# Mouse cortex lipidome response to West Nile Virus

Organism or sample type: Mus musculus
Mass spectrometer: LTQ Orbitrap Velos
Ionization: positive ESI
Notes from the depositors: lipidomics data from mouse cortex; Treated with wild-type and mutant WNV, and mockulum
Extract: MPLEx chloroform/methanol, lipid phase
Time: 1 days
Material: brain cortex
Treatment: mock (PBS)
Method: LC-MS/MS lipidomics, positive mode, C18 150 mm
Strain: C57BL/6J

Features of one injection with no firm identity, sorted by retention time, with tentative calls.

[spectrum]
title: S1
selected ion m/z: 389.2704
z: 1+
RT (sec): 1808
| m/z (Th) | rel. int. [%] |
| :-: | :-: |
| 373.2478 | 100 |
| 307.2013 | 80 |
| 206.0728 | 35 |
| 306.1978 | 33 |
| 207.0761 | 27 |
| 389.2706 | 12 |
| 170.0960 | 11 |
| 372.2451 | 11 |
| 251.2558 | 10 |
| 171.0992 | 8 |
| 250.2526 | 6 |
Mass differences fit NH3 to 372.2451. By mass alone: 170.0960 C12H12N+. Formula: undetermined. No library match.

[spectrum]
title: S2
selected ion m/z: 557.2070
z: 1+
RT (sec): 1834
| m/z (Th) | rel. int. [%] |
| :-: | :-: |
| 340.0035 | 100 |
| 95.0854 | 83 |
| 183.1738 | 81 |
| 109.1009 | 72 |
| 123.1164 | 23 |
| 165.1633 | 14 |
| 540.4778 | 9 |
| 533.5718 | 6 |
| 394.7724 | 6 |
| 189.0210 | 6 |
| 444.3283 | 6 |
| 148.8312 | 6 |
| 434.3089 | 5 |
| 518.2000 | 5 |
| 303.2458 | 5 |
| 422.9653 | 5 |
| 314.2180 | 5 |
By mass alone: 165.1633 C12H21+, 123.1164 C9H15+, 109.1009 C8H13+, 95.0854 C7H11+. Formula: undetermined. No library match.

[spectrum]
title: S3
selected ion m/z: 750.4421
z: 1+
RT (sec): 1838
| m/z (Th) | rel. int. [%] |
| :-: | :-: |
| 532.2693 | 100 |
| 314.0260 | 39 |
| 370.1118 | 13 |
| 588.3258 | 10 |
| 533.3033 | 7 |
Ion C44H61N3NaO6+, likely [M+Na]+ of C44H61N3O6; structure open. This scan alone may not settle the call. (p = 0.80).
Peak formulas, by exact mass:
  532.2693 = C32H38NO6+
  370.1118 = C17H19N2NaO6+•
Structure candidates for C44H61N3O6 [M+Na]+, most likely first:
  CC(C)(C)c1cc(Cn2c(=O)n(Cc3cc(C(C)(C)C)c(O)c(C(C)(C)C)c3)c(=O)n(Cc3cc(C(C)(C)C)c(O)c(C(C)(C)C)c3)c2=O)ccc1O: 0.17
  not listed: 0.83

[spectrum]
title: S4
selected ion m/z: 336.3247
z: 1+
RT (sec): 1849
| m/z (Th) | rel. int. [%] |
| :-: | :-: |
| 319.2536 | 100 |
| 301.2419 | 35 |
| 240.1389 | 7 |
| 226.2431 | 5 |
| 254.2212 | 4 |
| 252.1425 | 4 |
Ion formula C22H42NO+; adduct and structure open. This scan alone may not settle the call. Some main peaks are unassigned, so the spectrum may be mixed.

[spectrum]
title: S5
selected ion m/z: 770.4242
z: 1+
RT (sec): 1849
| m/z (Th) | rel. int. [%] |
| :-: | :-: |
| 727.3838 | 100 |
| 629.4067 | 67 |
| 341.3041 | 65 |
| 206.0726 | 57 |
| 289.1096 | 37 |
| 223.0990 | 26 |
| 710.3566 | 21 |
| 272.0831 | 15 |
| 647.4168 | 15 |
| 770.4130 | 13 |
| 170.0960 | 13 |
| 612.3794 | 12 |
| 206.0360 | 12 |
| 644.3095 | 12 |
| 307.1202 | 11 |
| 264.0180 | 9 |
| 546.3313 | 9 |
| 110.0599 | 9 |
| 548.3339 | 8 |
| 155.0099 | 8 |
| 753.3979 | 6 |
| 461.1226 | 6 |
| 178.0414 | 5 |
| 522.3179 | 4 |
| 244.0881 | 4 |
Mass differences fit C2H8NO4P to 629.4067. By mass alone: 170.0960 C12H12N+, 110.0599 C6H8NO+. Formula: undetermined. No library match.

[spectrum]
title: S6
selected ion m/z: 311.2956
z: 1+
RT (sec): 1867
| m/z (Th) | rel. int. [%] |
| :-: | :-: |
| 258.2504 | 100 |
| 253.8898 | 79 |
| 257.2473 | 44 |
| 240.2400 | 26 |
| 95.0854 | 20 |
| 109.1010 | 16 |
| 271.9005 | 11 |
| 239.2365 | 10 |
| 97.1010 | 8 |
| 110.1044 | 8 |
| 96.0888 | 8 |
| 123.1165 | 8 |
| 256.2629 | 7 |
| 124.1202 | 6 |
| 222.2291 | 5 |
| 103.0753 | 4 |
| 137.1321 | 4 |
By mass alone: 123.1165 C9H15+, 109.1010 C8H13+, 97.1010 C7H13+, 95.0854 C7H11+. Formula: undetermined. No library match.

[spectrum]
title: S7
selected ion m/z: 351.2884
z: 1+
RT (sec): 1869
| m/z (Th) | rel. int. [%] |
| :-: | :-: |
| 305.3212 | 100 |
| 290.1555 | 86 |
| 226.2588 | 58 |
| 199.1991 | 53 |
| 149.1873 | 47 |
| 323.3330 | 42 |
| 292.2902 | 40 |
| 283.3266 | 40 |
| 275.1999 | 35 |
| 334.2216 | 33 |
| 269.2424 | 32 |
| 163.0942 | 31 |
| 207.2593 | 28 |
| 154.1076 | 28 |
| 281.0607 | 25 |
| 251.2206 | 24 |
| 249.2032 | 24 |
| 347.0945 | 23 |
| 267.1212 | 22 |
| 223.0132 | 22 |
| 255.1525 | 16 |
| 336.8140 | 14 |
Best ion formula, uncertain: C22H39O3+. This scan alone may not settle the call.

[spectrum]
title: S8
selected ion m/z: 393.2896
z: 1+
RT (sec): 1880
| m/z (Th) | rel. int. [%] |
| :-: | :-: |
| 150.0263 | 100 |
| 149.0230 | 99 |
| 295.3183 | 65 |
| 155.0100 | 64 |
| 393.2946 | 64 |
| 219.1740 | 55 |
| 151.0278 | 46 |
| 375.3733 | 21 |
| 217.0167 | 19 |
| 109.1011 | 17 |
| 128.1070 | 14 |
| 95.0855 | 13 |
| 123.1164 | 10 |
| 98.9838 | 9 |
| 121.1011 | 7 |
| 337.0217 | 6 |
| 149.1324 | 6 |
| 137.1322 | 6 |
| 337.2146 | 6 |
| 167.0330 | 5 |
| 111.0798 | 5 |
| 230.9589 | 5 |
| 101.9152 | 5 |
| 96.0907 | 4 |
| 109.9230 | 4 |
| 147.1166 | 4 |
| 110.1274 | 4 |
By mass alone: 149.1324 C11H17+, 137.1322 C10H17+, 128.1070 C7H14NO+, 123.1164 C9H15+, 121.1011 C9H13+, 109.1011 C8H13+, 95.0855 C7H11+. Formula: undetermined. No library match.

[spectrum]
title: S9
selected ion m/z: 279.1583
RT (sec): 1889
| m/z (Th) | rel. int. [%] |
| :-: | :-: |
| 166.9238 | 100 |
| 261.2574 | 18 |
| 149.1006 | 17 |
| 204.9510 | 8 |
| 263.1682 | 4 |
Ion formula C16H23O4+; adduct and structure open. This scan alone may not settle the call. Some main peaks are unassigned, so the spectrum may be mixed.

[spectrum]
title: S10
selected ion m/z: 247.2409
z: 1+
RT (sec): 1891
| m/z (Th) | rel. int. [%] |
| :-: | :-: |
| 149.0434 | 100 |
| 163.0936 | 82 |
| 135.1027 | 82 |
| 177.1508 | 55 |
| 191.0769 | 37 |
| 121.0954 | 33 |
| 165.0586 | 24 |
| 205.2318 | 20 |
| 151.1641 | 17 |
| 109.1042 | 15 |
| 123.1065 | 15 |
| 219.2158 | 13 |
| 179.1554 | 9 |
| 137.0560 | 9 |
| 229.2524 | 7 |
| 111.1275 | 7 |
Ion formula C18H31+; adduct and structure open. This scan alone may not settle the call. Some main peaks are unassigned, so the spectrum may be mixed.

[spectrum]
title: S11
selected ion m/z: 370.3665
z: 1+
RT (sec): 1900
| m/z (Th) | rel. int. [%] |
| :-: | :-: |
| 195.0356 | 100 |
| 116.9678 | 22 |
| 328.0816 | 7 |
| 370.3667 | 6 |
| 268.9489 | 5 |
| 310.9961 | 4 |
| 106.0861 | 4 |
Best ion formula, uncertain: C23H48NO2+. This scan alone may not settle the call. Some main peaks are unassigned, so the spectrum may be mixed.

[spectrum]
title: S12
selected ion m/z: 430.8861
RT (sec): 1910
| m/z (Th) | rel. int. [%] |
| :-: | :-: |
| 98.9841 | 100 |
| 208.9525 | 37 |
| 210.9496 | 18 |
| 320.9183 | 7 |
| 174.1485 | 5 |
Likely inorganic or metal-containing ion. (p = 0.80)

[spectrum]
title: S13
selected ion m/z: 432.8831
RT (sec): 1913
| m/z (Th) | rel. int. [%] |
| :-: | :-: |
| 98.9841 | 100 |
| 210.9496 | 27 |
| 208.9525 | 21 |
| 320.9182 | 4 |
Likely inorganic or metal-containing ion. (p = 0.80)

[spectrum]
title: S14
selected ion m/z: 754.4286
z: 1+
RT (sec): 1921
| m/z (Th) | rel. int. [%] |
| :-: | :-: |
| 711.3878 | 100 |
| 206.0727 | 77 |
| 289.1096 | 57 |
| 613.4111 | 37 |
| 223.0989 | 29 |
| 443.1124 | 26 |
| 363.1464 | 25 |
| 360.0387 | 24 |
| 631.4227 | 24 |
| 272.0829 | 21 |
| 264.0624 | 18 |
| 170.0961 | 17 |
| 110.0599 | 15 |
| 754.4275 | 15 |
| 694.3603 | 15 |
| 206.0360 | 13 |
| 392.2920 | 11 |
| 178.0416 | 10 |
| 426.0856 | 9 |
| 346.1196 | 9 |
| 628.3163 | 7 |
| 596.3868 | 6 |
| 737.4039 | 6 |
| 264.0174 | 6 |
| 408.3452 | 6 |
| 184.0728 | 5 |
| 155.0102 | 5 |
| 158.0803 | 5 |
Mass differences fit C2H8NO4P to 613.4111. By mass alone: 170.0961 C12H12N+. Formula: undetermined. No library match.

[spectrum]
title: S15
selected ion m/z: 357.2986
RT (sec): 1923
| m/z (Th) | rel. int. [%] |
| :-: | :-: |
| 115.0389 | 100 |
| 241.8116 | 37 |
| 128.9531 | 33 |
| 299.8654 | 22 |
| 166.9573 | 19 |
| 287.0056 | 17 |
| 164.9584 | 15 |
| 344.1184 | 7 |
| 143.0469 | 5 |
Ion C21H41O4+, likely [M+H]+ of C21H40O4; structure open. Some main peaks are unassigned, so the spectrum may be mixed.

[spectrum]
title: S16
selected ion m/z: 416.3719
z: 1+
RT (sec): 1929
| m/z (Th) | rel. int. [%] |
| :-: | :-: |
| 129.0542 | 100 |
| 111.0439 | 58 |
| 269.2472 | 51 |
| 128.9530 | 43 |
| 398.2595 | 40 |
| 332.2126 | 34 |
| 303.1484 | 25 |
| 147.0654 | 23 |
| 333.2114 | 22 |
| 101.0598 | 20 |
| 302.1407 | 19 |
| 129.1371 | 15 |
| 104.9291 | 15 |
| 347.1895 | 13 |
Best ion formula, uncertain: C24H50NO4+. This scan alone may not settle the call. (p = 0.71).
Peak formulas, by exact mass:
  269.2472 = C17H33O2+
  147.0654 = C6H11O4+
  129.0542 = C6H9O3+
  111.0439 = C6H7O2+
  101.0598 = C5H9O2+

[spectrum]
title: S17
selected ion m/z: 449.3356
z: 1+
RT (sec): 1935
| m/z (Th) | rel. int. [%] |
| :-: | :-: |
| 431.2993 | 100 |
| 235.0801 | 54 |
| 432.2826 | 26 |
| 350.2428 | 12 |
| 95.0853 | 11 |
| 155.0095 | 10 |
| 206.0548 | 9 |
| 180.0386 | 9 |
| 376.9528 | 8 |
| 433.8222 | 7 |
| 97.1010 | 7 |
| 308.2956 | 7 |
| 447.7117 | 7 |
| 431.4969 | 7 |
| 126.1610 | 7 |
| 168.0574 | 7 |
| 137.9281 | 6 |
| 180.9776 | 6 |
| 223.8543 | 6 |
Best ion formula, uncertain: C26H45N2O4+. This scan alone may not settle the call.

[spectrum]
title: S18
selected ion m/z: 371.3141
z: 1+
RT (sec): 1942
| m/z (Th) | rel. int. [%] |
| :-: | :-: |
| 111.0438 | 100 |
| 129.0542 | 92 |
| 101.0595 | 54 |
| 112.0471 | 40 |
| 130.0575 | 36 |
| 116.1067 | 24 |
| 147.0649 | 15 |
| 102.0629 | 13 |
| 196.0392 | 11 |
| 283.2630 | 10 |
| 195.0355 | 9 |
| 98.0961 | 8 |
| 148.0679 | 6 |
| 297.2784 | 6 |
[M+H]+ of C22H42O4; best candidate, uncertain: Di(2-ethylhexyl) adipate, CCCCC(CC)COC(=O)CCCCC(=O)OCC(CC)CCCC. (p = 0.70).
Peak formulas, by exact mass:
  297.2784 = C19H37O2+ (C3H6O2 lost)
  283.2630 = C18H35O2+ (C4H8O2 lost)
  147.0649 = C6H11O4+
  129.0542 = C6H9O3+
  111.0438 = C6H7O2+
  101.0595 = C5H9O2+
Structure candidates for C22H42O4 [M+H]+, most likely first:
  Di(2-ethylhexyl) adipate, CCCCC(CC)COC(=O)CCCCC(=O)OCC(CC)CCCC: 0.70
  Dioctyl adipate, CCCCCCCCOC(=O)CCCCC(=O)OCCCCCCCC: 0.08
  not listed: 0.22

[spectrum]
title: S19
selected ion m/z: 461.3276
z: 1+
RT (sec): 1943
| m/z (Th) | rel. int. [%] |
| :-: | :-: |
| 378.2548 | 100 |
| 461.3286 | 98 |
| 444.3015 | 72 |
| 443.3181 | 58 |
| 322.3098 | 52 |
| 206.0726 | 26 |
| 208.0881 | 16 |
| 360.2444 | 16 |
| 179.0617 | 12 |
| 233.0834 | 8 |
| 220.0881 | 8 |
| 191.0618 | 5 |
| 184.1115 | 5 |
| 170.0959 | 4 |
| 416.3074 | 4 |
Mass differences fit NH3 to 444.3015, H2O to 443.3181. Tentative formulas, best first: C28H46ClN2O+ (100% of fragment height). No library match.
